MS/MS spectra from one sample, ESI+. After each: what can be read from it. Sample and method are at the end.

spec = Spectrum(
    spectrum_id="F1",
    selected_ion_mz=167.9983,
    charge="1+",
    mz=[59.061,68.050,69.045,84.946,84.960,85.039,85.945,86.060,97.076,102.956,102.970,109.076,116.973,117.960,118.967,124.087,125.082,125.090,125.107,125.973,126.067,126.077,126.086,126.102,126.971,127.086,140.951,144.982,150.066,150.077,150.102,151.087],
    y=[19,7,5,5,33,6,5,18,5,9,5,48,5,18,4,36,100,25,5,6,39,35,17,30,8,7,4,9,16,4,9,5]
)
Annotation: No confident formula. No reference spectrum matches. Elutes at 9.0 min.

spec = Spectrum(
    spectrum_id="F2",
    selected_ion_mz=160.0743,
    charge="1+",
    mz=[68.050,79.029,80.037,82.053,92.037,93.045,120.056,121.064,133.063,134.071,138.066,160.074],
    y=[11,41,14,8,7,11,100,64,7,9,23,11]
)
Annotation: No confident formula. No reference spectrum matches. Elutes at 9.7 min.

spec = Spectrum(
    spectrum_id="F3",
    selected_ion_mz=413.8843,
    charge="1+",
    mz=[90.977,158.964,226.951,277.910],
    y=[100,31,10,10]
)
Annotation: Likely inorganic or metal-containing ion. Elutes at 11.8 min.

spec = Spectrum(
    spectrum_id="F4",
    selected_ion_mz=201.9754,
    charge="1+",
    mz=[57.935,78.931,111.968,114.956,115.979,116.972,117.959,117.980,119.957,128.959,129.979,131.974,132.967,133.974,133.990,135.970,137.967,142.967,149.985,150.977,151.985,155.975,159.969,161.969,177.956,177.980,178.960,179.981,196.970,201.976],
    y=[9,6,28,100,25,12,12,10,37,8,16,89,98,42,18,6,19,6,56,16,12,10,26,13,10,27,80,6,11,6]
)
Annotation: Likely inorganic or metal-containing ion. Elutes at 11.9 min.

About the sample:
MS platform: Q Exactive
Method: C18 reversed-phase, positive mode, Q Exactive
Run type: blank
Data set: SEED - - part 1 Jan 2018
Repository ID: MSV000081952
